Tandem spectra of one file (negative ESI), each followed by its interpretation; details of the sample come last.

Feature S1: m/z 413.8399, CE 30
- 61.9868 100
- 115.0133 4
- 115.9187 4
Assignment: Likely inorganic or metal-containing ion. (p = 0.65). It comes off at 11.8 min.

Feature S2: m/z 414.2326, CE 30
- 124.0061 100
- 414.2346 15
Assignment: Tentative formulas, best first: C21H36NO5S- (score 0.13, explains 81%). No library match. It comes off at 12.8 min.

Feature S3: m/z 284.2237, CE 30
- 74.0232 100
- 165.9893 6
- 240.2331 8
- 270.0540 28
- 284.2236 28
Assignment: Tentative formulas, best first: C16H30NO3- (score 0.55, explains 57%). Top candidate: [M-H]- of C16H31NO3. If C16H30NO3-: fragment formulas: 240.2331 C15H30NO-, 74.0232 C2H4NO2-. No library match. It comes off at 12.8 min.

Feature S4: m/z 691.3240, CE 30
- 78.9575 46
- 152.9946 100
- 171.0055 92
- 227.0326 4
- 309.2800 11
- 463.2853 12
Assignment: Tentative formulas, best first: C36H52O11P- (score 0.41, explains 92%); C29H56O16P- (score 0.32, explains 92%). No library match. It comes off at 13.0 min.

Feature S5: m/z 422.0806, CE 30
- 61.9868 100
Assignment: Likely inorganic or metal-containing ion. (p = 0.65). It comes off at 11.8 min.

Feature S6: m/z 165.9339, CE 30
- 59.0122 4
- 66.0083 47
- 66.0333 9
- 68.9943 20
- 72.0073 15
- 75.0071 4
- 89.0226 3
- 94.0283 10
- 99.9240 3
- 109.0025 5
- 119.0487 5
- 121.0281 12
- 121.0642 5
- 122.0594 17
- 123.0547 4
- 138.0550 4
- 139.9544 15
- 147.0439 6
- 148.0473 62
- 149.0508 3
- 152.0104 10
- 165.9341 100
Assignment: No formula scored well. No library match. It comes off at 13.2 min.

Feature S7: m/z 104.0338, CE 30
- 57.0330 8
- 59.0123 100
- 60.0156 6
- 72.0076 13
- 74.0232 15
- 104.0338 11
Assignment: Losses from the precursor: CH2O to 74.0232, CH4O to 72.0076, CH3NO to 59.0123. Tentative formulas, best first: C3H6NO3- (score 0.74, explains 85%). Top candidate: [M-H]- of C3H7NO3. If C3H6NO3-: peaks explained: 74.0232 C2H4NO2-, 72.0076 C2H2NO2-, 59.0123 C2H3O2-. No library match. It comes off at 12.7 min.

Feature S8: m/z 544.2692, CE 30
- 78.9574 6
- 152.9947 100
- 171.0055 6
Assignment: A weak lead: LPS 20:4, C26H44NO9P, [M-H]-. (p = 0.54). It comes off at 12.8 min.
Peaks:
152.9947: C3H6O5P-
78.9574: O3P-

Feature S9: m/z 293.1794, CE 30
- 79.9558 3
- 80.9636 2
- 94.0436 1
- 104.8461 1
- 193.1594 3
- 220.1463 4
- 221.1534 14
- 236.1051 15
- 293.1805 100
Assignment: Tentative formulas, best first: C14H29O4S- (score 0.49, explains 86%). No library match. It comes off at 12.2 min.

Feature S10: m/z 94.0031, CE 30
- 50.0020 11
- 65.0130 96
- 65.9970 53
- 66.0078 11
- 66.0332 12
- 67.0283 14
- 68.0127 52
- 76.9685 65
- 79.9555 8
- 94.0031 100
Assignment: Losses from the precursor: CO to 66.0078. No formula scored well. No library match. It comes off at 12.8 min.

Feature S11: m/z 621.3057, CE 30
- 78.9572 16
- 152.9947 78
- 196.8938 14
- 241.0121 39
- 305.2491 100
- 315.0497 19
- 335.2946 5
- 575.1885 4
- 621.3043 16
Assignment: A weak lead: LPI 20:3, C29H51O12P, [M-H]-. (p = 0.61). It comes off at 13.2 min.
Peaks:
621.3043: C29H50O12P- precursor
335.2946: C22H39O2-
315.0497: C16H11O7-
305.2491: C20H33O2-
152.9947: C3H6O5P-
78.9572: O3P-

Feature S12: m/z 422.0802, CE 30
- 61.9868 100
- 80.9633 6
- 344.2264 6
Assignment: Likely inorganic or metal-containing ion. (p = 0.65). It comes off at 13.4 min.

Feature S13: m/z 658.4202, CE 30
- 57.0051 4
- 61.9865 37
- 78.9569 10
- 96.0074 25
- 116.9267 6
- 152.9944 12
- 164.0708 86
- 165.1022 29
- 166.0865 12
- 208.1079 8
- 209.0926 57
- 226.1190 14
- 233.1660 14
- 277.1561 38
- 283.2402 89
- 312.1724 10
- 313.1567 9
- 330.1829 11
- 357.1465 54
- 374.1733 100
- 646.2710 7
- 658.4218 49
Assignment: Tentative formulas, best first: C38H61NO6P- (score 0.29, explains 95%). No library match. It comes off at 13.3 min.

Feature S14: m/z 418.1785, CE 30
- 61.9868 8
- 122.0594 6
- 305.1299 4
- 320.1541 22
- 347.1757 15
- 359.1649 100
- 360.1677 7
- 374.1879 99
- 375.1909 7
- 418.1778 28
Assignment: Losses from the precursor: CO2 to 374.1879. Tentative formulas, best first: C22H29NO5P- (score 0.39, explains 93%); C21H28N3O4S- (score 0.10, explains 93%). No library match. It comes off at 12.0 min.

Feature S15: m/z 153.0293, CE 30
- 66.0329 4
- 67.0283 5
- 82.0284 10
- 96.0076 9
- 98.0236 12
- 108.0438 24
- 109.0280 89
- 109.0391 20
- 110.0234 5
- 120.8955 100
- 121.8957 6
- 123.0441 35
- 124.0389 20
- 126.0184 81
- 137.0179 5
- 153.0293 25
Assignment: Tentative composition C6H5N2O3-. This ion alone may not settle the call. The spectrum may be mixed. It comes off at 12.8 min.

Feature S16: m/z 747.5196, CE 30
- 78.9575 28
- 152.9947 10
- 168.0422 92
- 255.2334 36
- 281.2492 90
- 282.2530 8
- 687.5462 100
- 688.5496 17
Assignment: Ion formula C40H76O10P-; adduct and structure open. Class: Glycerophospholipids. (p = 1.00) The spectrum may be mixed. It comes off at 13.2 min.
Peaks:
281.2492: C18H33O2-
255.2334: C16H31O2-
152.9947: C3H6O5P-
78.9575: O3P-

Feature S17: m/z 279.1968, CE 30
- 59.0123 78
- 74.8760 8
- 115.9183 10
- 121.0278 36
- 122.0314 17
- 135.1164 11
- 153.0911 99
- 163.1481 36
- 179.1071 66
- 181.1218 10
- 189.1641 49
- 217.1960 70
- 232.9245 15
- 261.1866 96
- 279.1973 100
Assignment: A weak lead: FA 17:3;O, C17H28O3, [M-H]-. (p = 0.51). It comes off at 13.0 min.
Peaks:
279.1973: C17H27O3- precursor
261.1866: C17H25O2- (H2O lost)
217.1960: C16H25- (CH2O3 lost)
189.1641: C14H21- (C3H6O3 lost)
181.1218: C11H17O2- (C6H10O lost)
179.1071: C11H15O2- (C6H12O lost)
163.1481: C12H19- (C5H8O3 lost)
153.0911: C9H13O2- (C8H14O lost)
135.1164: C10H15- (C7H12O3 lost)
121.0278: C7H5O2- (C10H22O lost)
59.0123: C2H3O2-

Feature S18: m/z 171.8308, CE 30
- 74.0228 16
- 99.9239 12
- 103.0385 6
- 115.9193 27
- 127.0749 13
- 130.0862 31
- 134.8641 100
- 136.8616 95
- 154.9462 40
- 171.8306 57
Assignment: No formula scored well. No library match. The spectrum may be mixed. It comes off at 11.8 min.

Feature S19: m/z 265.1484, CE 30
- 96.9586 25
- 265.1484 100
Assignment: [M-H]- of C12H26O4S; probably Dodecyl sulfate, CCCCCCCCCCCCOS(=O)(=O)O or a near isomer. Class: Organic sulfuric acids and derivatives. (p = 0.89). It comes off at 12.8 min.
Peaks:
265.1484: C12H25O4S- precursor
96.9586: HO4S- (C12H24 lost)
Ranked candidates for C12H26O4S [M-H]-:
0.89 Dodecyl sulfate, CCCCCCCCCCCCOS(=O)(=O)O
0.11 not listed

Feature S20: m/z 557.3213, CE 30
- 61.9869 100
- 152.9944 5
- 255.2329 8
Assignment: Tentative formulas, best first: C31H45N2O7- (score 0.08, explains 89%). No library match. It comes off at 12.8 min.

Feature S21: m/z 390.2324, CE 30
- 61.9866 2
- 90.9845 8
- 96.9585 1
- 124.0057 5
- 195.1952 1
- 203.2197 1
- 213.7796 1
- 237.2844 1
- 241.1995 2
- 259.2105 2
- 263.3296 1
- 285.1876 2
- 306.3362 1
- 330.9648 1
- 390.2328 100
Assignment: Tentative formulas, best first: C19H36NO5S- (score 0.19, explains 68%). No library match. It comes off at 12.2 min.

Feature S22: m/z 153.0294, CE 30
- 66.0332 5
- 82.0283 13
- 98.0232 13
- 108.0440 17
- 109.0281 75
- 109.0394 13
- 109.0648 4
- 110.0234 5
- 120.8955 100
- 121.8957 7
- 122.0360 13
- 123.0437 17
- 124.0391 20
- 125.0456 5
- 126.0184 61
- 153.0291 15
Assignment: Losses from the precursor: HCN to 126.0184. No formula scored well. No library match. The spectrum may be mixed. It comes off at 11.8 min.

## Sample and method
Organism: Mus musculus
Acquired on: Thermo Q Exactive Orbitrap
Preparation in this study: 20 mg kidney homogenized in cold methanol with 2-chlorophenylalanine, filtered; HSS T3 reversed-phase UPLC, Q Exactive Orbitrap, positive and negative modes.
Time: day 21 after surgery
Strain: C57BL/6
Method: negative mode
Material: kidney
Treatment: unilateral ischemia-reperfusion (UIR)
Title: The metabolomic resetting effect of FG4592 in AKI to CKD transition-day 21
